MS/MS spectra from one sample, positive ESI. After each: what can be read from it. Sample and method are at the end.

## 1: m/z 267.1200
strong (>30%): 267.121 [C12H20NaO5+ (precursor)]
medium (5-30%): 84.960 123.042 [C5H8NaO2+ (C7H12O3 lost)] 169.047 [C6H10NaO4+ (C6H10O lost)] 170.979 179.104 [C9H16NaO2+ (C3H4O3 lost)] 193.084 [C9H14NaO3+ (C3H6O2 lost)] 209.079 [C9H14NaO4+ (C3H6O lost)] 230.895 249.110 [C12H18NaO4+ (H2O lost)]
weak (<5%): 109.940 123.117 [C9H15+ (C3H5NaO5 lost)] 128.889 231.090
-> Likely formula C12H20O5 ([M+Na]+, ion C12H20NaO5+).

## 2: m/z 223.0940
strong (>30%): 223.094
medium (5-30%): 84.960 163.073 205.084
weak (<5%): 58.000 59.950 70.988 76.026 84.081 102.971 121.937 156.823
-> Mass differences fit H2O to 205.084, C2H4O2 to 163.073.

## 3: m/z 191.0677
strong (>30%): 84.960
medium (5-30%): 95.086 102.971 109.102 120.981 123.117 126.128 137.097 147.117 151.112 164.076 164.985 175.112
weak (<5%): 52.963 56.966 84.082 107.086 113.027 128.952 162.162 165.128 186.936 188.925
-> The ion is C9H12NaO3+. Another ion of the same compound would help confirm this. Some main peaks are unassigned, so the spectrum may be mixed.

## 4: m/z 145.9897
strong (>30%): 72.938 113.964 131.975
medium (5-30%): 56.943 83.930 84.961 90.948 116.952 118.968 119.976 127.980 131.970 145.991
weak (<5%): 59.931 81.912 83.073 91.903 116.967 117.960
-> Reads as inorganic or metal-containing ion.

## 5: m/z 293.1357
strong (>30%): 293.136 [C14H22NaO5+ (precursor)]
medium (5-30%): 179.068 [C8H12NaO3+ (C6H10O2 lost)] 233.115 [C12H18NaO3+ (C2H4O2 lost)] 235.095 [C11H16NaO4+ (C3H6O lost)]
weak (<5%): 85.923 110.884 111.072 152.198 266.259
-> Ion formula probably C14H22NaO5+.

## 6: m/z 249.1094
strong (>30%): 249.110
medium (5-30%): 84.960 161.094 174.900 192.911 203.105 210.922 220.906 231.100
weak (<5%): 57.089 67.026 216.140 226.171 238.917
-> Ion formula probably C12H18NaO4+. Another ion of the same compound would help confirm this.

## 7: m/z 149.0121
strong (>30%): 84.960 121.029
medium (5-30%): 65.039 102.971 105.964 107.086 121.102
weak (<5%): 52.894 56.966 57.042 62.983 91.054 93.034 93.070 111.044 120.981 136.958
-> Mass differences fit C2H6O to 102.971.

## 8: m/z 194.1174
strong (>30%): 135.044 [C8H7O2+ (C3H9N lost)] 194.118 [C11H16NO2+ (precursor)]
medium (5-30%): 58.066 [C3H8N+ (C8H8O2 lost)] 84.960 102.971
weak (<5%): 55.055 56.966 64.978 107.050 [C7H7O+ (C4H9NO lost)] 112.047 120.981 121.006 128.884 146.156 149.060
-> Tentatively (4-carboxyphenyl)methyl-trimethylazanium, C[N+](C)(C)Cc1ccc(C(=O)O)cc1 (C11H16NO2, [M]+).
Chance of each structure for C11H16NO2 [M]+: (4-carboxyphenyl)methyl-trimethylazanium, C[N+](C)(C)Cc1ccc(C(=O)O)cc1, p=0.53 | (3-carboxyphenyl)methyl-trimethylazanium, C[N+](C)(C)Cc1cccc(C(=O)O)c1, p=0.05 | not listed, p=0.42

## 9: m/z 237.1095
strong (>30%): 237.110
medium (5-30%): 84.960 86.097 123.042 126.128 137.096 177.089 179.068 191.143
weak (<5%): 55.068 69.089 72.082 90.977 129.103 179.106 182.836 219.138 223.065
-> Mass differences fit C2H4O2 to 177.089. By mass alone: 137.096 C9H13O+, 129.103 C6H13N2O+.

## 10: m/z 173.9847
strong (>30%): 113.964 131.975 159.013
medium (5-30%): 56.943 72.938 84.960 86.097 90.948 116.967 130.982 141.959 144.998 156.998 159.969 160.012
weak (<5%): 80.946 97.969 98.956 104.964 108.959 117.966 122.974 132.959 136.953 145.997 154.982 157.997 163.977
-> Reads as inorganic or metal-containing ion.

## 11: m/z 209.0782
strong (>30%): 209.079 [C9H14NaO4+ (precursor)]
medium (5-30%): 84.960
weak (<5%): 57.071 [C4H9+ (C5H5NaO4 lost)] 66.091 86.961 109.102 121.101 123.081 [C8H11O+ (CH3NaO3 lost)] 135.081 [C9H11O+ (H3NaO3 lost)] 143.967 149.060 [C9H9O2+ (H5NaO2 lost)] 151.076 [C9H11O2+ (H3NaO2 lost)] 151.113 163.148 177.092 184.979 191.068 [C9H12NaO3+ (H2O lost)]
-> The ion is C9H14NaO4+. Possibly formed in the source.

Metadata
MS platform: Q Exactive
Study design: Chemical standards were run individually in a 96-well plate to build reference MS/MS spectra for a GNPS library (MSMS-Chooser workflow). Each well holds one commercial compound; there is no biological comparison.
Preparation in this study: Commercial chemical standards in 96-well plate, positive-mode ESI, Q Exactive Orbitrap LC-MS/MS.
Method: positive ESI, Q Exactive Orbitrap
Run type: standard
Material: HISTIDINE
Data set: MSMS-Chooser - GNPS00005
